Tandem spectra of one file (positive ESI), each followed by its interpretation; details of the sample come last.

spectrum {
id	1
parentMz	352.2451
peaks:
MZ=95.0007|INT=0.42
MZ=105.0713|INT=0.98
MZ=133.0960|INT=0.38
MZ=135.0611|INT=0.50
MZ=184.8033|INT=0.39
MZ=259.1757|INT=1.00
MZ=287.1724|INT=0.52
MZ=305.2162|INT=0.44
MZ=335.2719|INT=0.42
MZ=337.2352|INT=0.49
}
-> Not annotated. tR 23.8 min.

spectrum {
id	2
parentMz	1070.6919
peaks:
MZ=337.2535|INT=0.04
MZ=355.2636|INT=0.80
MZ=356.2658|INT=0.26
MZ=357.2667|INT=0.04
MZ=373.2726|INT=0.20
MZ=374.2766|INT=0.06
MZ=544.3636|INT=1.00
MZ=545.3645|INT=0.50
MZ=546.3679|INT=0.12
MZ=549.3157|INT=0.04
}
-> Best ion formula, uncertain: C64H96NO12+. Another ion of the same compound would help confirm this. Some main peaks are unassigned, so the spectrum may be mixed. tR 23.8 min.

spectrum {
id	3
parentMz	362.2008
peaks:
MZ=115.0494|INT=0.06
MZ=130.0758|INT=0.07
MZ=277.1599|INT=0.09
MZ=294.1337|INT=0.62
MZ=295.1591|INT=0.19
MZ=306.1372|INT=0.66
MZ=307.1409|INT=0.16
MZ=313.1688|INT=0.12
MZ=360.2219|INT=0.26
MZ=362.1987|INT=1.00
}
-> Precursor loses C4H8 to 306.1372. Small ions: 115.0494 C4H7N2O2+. tR 22.5 min.

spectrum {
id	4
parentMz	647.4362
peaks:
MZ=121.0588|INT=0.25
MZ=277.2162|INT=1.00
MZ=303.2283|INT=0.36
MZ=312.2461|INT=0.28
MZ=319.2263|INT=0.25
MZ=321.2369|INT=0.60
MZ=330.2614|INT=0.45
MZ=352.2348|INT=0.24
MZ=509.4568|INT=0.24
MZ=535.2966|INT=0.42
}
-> Unassigned. tR 23.7 min.

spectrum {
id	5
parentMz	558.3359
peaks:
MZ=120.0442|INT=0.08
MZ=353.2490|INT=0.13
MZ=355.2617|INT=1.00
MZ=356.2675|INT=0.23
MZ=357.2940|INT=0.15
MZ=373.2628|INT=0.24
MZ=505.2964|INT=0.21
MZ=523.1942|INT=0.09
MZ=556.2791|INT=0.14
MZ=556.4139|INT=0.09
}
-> Formula candidates: C31H48N3O4S+ (72% of fragment height). tR 22.2 min.

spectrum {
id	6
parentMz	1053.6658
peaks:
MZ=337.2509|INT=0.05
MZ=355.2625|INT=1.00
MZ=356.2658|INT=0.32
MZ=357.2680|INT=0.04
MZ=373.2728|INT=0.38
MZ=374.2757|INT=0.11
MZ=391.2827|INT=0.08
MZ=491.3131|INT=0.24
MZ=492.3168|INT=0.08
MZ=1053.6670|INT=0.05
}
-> Best ion formula, uncertain: C64H93O12+. Another ion of the same compound would help confirm this. (p = 0.79). tR 23.8 min.
Peaks: m/z 1053.6670 C64H93O12+ precursor; m/z 491.3131 C32H43O4+; m/z 391.2827 C24H39O4+; m/z 373.2728 C24H37O3+; m/z 355.2625 C24H35O2+; m/z 337.2509 C24H33O+

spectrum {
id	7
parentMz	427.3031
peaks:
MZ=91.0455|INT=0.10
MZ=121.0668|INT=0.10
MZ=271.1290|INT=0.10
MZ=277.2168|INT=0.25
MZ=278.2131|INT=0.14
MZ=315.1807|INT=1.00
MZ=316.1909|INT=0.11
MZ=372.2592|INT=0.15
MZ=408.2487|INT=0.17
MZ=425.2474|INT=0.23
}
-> Unassigned. tR 24.0 min.

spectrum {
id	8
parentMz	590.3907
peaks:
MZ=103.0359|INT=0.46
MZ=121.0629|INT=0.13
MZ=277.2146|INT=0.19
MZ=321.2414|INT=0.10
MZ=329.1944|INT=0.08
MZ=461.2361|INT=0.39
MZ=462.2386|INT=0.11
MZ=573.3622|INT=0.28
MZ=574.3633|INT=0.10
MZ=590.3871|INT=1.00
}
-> Ion formula C30H56NO10+; adduct and structure open. (p = 0.99). tR 23.7 min.
Peaks: m/z 590.3871 C30H56NO10+ precursor; m/z 573.3622 C30H53O10+ (NH3 lost); m/z 461.2361 C22H37O10+; m/z 329.1944 C17H29O6+; m/z 321.2414 C20H33O3+

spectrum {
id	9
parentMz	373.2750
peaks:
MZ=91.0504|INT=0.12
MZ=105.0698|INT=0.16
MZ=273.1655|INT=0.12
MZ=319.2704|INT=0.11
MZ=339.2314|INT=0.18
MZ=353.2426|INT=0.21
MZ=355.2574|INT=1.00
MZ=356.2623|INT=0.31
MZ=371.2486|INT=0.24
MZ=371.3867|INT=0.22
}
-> Best ion formula, uncertain: C24H37O3+. Some main peaks are unassigned, so the spectrum may be mixed. tR 22.4 min.

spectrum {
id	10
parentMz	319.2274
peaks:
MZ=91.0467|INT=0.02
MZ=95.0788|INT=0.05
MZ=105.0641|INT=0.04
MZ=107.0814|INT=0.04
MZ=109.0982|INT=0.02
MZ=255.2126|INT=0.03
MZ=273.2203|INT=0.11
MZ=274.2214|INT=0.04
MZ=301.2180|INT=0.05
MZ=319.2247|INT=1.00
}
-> C20H31O3+; most likely C20H30O3 as [M+H]+. No structure assigned. tR 23.4 min.

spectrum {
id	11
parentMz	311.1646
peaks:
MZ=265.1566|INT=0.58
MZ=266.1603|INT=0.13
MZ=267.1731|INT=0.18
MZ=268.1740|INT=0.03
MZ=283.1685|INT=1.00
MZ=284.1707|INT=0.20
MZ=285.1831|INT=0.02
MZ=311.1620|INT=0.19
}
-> Precursor loses CO to 283.1685, CO2 to 267.1731. tR 23.1 min.

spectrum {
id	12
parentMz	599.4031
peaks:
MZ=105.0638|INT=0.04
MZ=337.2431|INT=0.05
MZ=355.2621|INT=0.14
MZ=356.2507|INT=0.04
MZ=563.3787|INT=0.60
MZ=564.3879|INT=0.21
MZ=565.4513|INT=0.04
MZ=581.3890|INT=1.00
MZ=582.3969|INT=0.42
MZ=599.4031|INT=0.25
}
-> Precursor loses H2O to 581.3890, 2 H2O to 563.3787. tR 22.4 min.

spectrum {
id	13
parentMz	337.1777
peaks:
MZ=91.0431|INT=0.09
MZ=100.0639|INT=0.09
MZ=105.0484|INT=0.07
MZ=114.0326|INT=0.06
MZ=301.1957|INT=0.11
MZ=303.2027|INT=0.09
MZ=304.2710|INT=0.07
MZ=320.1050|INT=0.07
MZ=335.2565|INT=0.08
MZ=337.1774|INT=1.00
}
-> Best ion formula, uncertain: C20H26NaO3+. Another ion of the same compound would help confirm this. tR 22.0 min.

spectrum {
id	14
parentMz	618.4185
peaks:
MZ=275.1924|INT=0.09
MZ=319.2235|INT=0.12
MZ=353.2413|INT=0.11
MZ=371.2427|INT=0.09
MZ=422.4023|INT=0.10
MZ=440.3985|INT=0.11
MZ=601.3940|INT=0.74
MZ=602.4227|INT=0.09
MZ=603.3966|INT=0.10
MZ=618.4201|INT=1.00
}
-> Precursor loses NH3 to 601.3940. tR 22.7 min.

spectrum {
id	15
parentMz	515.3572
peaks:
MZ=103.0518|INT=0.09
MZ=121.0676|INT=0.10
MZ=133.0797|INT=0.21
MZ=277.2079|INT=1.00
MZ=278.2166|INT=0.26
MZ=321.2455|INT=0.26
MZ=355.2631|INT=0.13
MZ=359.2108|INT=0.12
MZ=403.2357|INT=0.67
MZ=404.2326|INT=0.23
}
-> Best ion formula, uncertain: C28H51O8+. Another ion of the same compound would help confirm this. Some main peaks are unassigned, so the spectrum may be mixed. tR 23.9 min.

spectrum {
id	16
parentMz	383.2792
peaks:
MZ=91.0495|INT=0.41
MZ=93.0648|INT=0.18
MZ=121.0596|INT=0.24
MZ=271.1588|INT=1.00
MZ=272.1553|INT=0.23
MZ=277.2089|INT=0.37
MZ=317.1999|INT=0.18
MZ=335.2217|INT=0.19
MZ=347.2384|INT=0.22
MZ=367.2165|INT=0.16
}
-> Best ion formula, uncertain: C22H39O5+. Some main peaks are unassigned, so the spectrum may be mixed. tR 24.0 min.

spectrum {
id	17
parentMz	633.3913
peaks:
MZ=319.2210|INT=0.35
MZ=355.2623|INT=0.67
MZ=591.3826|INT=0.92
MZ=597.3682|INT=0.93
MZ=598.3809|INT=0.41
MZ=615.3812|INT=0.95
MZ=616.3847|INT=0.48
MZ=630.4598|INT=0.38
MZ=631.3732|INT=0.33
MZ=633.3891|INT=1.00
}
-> Precursor loses H2O to 615.3812, 2 H2O to 597.3682, C2H2O to 591.3826. Formula candidates: C38H53N2O6+ (76% of fragment height). tR 22.8 min.

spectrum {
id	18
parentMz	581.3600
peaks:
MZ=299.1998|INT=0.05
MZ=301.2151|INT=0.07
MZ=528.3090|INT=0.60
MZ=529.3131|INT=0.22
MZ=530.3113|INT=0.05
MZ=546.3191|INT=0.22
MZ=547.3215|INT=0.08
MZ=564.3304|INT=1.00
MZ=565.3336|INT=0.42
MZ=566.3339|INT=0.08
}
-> Best ion formula, uncertain: C34H49N2O6+. (p = 0.60). tR 23.1 min.
Peaks: m/z 564.3304 C34H46NO6+ (NH3 lost); m/z 546.3191 C34H44NO5+ (H2O + NH3 lost); m/z 528.3090 C34H42NO4+ (2 H2O + NH3 lost); m/z 301.2151 C20H29O2+; m/z 299.1998 C20H27O2+

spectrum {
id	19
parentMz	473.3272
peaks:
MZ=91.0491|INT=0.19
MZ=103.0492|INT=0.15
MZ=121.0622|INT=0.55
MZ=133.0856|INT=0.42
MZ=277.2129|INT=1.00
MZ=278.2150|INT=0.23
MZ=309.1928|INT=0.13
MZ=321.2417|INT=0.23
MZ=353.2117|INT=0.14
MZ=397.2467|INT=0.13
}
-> Small ions: 103.0492 C3H7N2O2+. tR 23.1 min.

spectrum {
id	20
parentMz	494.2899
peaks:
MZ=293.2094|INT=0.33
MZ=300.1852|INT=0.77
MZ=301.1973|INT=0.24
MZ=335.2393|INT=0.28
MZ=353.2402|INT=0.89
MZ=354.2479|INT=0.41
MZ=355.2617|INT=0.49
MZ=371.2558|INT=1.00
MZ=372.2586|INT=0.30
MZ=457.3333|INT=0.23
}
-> No confident match or formula. tR 22.5 min.

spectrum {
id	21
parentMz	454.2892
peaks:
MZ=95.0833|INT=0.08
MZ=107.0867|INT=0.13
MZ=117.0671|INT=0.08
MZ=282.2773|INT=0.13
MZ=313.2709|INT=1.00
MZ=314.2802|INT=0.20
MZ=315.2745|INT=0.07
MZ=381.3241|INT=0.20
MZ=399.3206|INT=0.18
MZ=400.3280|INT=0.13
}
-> Precursor loses C2H8NO4P to 313.2709. Small ions: 107.0867 C8H11+. tR 22.2 min.

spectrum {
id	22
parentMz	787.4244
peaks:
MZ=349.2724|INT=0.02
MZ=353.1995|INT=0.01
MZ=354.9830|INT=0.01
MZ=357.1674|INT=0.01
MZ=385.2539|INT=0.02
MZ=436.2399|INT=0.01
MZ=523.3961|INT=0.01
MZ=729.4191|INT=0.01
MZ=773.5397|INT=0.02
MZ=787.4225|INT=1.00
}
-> Best ion formula, uncertain: C41H64NaO13+. (p = 0.60). tR 23.5 min.
Peaks: m/z 787.4225 C41H64NaO13+ precursor; m/z 357.1674 C19H26NaO5+

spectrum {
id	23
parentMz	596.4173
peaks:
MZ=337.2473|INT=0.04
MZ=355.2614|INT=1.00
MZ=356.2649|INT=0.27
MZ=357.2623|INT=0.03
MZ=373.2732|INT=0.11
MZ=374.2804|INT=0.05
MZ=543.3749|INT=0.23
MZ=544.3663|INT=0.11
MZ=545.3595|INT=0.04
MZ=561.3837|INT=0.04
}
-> No confident match or formula. tR 22.1 min.

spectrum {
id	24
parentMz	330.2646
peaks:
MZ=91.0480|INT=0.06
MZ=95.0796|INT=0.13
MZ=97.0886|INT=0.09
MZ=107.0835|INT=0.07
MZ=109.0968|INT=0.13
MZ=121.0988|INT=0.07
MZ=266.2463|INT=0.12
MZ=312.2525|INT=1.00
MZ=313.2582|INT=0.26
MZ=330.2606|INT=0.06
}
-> C18H36NO4+; most likely C18H35NO4 as [M+H]+. No structure assigned. (p = 0.84). tR 23.7 min.
Peaks: m/z 330.2606 C18H36NO4+ precursor; m/z 312.2525 C18H34NO3+ (H2O lost); m/z 266.2463 C17H32NO+ (CH2O2 + H2O lost)

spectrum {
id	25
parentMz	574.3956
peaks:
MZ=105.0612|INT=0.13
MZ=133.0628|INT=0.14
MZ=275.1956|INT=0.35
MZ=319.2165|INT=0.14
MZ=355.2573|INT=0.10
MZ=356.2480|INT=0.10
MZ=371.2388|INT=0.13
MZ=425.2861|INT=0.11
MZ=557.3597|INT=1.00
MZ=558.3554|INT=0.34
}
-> No annotation. tR 22.8 min.

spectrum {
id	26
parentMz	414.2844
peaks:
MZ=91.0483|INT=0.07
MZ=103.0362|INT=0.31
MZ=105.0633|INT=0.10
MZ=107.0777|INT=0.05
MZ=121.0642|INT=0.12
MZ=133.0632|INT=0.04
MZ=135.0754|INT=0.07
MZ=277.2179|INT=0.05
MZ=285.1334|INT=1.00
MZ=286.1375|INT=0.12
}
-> Best ion formula, uncertain: C22H40NO6+. (p = 0.58). tR 23.9 min.
Peaks: m/z 285.1334 C14H21O6+; m/z 277.2179 C18H29O2+; m/z 121.0642 C8H9O+
Structure candidates for C22H36O6 [M+NH4]+, most likely first: 0.14 CCCCCC(C)(C)c1ccc(OCCOCCOCCOCC(=O)O)cc1; 0.86 something else

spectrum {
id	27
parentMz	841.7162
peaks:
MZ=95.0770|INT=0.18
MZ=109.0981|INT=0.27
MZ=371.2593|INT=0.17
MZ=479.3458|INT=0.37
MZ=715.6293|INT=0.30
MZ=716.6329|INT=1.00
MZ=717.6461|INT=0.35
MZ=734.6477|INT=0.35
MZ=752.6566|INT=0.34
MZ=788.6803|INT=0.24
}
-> No annotation. tR 22.0 min.

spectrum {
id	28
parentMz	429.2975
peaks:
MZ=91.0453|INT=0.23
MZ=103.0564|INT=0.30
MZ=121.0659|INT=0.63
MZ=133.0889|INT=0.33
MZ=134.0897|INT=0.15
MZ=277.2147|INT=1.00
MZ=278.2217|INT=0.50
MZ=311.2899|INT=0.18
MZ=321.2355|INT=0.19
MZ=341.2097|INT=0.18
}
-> Small ions: 121.0659 C8H9O+. tR 23.3 min.

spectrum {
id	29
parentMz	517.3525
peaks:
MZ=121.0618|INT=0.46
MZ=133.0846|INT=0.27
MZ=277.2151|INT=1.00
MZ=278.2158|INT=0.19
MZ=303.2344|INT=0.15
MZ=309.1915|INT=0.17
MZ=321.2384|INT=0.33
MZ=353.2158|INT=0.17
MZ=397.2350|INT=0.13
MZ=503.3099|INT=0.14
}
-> Not annotated. tR 23.0 min.

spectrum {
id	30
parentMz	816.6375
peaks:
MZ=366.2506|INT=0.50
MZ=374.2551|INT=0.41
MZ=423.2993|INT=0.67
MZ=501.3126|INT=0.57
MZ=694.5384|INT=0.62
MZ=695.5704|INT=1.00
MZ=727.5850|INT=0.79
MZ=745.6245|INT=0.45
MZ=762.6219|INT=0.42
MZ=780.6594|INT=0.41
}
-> Precursor loses HCl to 780.6594. tR 22.6 min.

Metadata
The study covers: Salinispora, Pseudomonas stutzeri, Pseudomonas plecoglossicida, Bacillus velezensis
Instrument: micrOTOF-Q II
Preparation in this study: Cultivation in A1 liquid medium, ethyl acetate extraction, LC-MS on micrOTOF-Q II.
Extract: ethyl acetate
Material: culture extract
Medium: A1 liquid medium
Project: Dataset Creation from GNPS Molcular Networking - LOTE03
